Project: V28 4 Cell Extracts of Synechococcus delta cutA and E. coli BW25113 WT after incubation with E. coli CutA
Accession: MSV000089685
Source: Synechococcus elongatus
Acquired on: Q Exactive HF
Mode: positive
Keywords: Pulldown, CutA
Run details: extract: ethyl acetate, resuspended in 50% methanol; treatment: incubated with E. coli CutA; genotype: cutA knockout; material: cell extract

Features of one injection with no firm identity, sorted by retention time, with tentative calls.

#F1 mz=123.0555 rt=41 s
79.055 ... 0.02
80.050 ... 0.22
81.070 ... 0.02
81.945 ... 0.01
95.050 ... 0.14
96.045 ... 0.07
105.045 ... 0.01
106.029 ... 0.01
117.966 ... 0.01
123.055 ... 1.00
Neutral losses: HCN to 96.045, HNCO to 80.050. [M+H]+ of C6H6N2O, probably Nicotinamide, NC(=O)c1cccnc1. Class: Pyridines and derivatives.
Candidates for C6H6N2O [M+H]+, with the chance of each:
  82% Nicotinamide, NC(=O)c1cccnc1
  18% other

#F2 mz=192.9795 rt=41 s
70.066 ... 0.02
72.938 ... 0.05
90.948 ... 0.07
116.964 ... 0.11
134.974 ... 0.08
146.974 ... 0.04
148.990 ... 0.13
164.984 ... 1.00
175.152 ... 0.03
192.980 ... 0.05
Reads as inorganic or metal-containing ion.

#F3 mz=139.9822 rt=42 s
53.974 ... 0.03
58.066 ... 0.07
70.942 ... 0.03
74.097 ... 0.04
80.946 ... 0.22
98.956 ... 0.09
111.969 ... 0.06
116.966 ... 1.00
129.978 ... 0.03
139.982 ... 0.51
Reads as inorganic or metal-containing ion.

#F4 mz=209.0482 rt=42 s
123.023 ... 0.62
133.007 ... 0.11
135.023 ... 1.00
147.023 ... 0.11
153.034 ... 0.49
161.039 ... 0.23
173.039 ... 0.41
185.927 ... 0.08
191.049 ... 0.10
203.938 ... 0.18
Probably not a sample metabolite as such: calcium adduct ion, CaC9H13O3+.

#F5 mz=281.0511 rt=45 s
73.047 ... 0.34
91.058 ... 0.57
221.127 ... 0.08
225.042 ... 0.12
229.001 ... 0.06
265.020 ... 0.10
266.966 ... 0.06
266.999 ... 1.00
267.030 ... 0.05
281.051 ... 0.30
Reads as siloxane background ion.

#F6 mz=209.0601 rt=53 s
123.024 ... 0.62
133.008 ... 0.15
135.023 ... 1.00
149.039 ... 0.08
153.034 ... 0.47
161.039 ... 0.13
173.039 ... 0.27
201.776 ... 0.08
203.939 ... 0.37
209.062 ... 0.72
Neutral losses: 2 H2O to 173.039. Ranked ion formulas (unconfirmed): C14H9O2+ 0.72.

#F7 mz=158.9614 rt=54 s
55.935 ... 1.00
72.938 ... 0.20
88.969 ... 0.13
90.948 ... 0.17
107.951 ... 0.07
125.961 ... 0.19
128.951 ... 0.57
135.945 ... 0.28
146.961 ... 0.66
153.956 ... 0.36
Reads as inorganic or metal-containing ion.

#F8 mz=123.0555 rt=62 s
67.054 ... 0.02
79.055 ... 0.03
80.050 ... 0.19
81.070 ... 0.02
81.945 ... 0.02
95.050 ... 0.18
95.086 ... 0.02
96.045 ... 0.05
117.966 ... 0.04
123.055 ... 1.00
Neutral losses: HCN to 96.045, HNCO to 80.050. [M+H]+ of C6H6N2O, probably Nicotinamide, NC(=O)c1cccnc1.

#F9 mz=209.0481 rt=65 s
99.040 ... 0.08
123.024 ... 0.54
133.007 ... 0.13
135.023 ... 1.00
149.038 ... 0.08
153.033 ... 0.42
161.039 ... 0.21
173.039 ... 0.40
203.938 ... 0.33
Probably not a sample metabolite as such: calcium adduct ion, CaC9H13O3+.

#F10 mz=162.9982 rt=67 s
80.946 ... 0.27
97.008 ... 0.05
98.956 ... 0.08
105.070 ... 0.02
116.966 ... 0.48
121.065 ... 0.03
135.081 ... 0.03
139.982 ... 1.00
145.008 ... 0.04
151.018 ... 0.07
Reads as inorganic or metal-containing ion.

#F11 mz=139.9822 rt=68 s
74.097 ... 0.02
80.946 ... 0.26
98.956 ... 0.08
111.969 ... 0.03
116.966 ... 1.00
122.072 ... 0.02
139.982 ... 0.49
Reads as inorganic or metal-containing ion.

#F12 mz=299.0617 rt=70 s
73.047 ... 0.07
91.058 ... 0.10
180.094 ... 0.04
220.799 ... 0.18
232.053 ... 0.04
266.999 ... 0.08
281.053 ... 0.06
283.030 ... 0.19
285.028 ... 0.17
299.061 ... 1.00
Reads as metal adduct ion.

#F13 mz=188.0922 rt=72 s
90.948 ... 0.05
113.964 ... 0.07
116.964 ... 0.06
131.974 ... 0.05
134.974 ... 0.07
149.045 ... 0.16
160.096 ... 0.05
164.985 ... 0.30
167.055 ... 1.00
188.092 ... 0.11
Reads as siloxane background ion.

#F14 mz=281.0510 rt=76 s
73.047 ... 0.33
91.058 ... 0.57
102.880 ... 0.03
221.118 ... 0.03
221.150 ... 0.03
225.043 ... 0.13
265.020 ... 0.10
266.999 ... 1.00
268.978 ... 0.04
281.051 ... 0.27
Reads as siloxane background ion.

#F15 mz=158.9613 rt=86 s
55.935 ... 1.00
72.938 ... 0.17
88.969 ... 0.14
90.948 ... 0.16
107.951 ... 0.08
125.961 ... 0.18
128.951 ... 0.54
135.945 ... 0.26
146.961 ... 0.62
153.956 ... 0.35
Reads as inorganic or metal-containing ion.

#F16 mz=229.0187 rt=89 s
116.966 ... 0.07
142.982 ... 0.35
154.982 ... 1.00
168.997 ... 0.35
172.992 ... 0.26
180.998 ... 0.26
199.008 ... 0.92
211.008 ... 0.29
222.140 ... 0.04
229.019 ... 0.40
Neutral losses: H2O to 211.008, CH2O to 199.008, C2H4O2 to 168.997.

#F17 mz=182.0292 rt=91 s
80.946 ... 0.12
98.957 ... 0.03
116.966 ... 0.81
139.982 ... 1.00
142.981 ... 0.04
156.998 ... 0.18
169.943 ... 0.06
Reads as inorganic or metal-containing ion.

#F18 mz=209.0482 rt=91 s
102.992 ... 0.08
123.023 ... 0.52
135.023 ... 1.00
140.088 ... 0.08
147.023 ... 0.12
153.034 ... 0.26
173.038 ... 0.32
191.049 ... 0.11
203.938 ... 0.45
Probably not a sample metabolite as such: calcium adduct ion, CaC9H13O3+.

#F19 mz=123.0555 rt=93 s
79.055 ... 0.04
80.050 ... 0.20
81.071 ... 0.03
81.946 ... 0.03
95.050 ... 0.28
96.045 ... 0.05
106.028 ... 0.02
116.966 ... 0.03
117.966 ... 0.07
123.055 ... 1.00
Neutral losses: HCN to 96.045, HNCO to 80.050. Main product ions: 106.028 C6H4NO+, 96.045 C5H6NO+, 80.050 C5H6N+. The ion is C6H7N2O+.

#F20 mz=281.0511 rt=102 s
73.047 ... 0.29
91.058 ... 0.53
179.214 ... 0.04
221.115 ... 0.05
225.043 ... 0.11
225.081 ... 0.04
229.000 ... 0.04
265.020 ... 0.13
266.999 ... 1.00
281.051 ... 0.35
Reads as siloxane background ion.

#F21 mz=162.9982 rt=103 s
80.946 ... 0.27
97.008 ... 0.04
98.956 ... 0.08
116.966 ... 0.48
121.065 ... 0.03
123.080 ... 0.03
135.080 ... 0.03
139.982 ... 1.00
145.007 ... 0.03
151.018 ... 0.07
Reads as inorganic or metal-containing ion.

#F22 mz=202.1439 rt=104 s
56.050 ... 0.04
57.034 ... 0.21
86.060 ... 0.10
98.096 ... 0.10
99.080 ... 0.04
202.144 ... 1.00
Likely formula C10H19NO3 ([M+H]+, ion C10H20NO3+).
Candidates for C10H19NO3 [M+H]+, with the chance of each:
  13% N-[2-(4-oxohexoxy)ethyl]acetamide, CCC(=O)CCCOCCNC(C)=O
  4% N-(1,3-dioxolan-2-ylmethyl)-1-(oxolan-2-yl)ethanamine, CC(NCC1OCCO1)C1CCCO1
  83% other

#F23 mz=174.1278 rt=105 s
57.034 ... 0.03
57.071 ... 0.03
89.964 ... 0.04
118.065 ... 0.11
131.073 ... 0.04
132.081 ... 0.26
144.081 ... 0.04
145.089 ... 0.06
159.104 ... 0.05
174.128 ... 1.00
Neutral losses: C3H6 to 132.081, C4H8 to 118.065. [M+H]+ of C12H15N, probably 2,2,4-Trimethyl-1,2-dihydroquinoline, CC1=CC(C)(C)Nc2ccccc21.
Candidates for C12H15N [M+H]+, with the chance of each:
  75% 2,2,4-Trimethyl-1,2-dihydroquinoline, CC1=CC(C)(C)Nc2ccccc21
  25% other

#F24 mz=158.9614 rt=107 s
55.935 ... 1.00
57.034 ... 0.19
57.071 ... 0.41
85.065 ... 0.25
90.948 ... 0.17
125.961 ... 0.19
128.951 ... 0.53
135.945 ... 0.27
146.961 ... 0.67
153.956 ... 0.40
Reads as inorganic or metal-containing ion.

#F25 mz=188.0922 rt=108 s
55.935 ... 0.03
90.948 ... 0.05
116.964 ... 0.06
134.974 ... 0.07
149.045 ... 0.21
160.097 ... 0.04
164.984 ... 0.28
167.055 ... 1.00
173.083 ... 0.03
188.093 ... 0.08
Reads as siloxane background ion.

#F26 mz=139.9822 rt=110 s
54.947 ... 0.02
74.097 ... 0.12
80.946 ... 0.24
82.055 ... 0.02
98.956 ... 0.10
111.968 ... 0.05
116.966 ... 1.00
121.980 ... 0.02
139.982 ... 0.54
Reads as inorganic or metal-containing ion.

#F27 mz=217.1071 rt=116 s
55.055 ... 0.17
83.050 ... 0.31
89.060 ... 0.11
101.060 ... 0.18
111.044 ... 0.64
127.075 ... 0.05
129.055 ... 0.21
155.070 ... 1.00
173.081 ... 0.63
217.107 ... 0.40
Neutral losses: C6H10O5 to 55.055. Peaks explained: 173.081 C8H13O4+, 155.070 C8H11O3+, 129.055 C6H9O3+, 111.044 C6H7O2+, 101.060 C5H9O2+, 83.050 C5H7O+. Tentatively Lactone G (AA-DEG), O=C1CCCCC(=O)OCCOCCO1 (C10H16O5, [M+H]+).
Candidates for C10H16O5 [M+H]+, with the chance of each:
  61% Lactone G (AA-DEG), O=C1CCCCC(=O)OCCOCCO1
  39% other

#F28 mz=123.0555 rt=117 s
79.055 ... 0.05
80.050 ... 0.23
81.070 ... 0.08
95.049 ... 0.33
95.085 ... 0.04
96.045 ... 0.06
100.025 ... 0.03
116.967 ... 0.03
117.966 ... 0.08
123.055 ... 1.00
Neutral losses: HCN to 96.045, HNCO to 80.050. The ion is C6H7N2O+.

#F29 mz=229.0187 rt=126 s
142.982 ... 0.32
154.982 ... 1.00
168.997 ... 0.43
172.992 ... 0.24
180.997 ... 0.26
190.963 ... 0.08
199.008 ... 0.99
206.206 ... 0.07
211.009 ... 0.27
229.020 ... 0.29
Neutral losses: H2O to 211.009, CH2O to 199.008, C2H4O2 to 168.997.

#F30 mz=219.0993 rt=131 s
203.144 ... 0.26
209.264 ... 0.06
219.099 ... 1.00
The ion is C11H16NaO3+. This ion alone may not settle the call.

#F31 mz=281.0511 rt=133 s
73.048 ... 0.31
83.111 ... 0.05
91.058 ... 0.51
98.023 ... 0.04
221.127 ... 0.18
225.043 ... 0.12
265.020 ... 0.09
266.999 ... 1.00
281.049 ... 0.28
Reads as siloxane background ion.

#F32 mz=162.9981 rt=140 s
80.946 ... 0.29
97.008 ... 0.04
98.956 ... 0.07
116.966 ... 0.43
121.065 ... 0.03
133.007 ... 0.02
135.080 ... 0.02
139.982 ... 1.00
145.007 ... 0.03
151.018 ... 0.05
Reads as inorganic or metal-containing ion.

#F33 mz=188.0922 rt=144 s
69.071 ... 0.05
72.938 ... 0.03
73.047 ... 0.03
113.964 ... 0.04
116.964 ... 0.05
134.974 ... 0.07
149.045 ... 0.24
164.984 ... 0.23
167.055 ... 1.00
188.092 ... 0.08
Reads as siloxane background ion.

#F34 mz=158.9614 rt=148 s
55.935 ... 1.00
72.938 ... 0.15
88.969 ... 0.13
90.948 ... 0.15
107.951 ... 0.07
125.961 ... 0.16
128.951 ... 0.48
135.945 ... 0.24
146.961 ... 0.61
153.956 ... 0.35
Reads as inorganic or metal-containing ion.
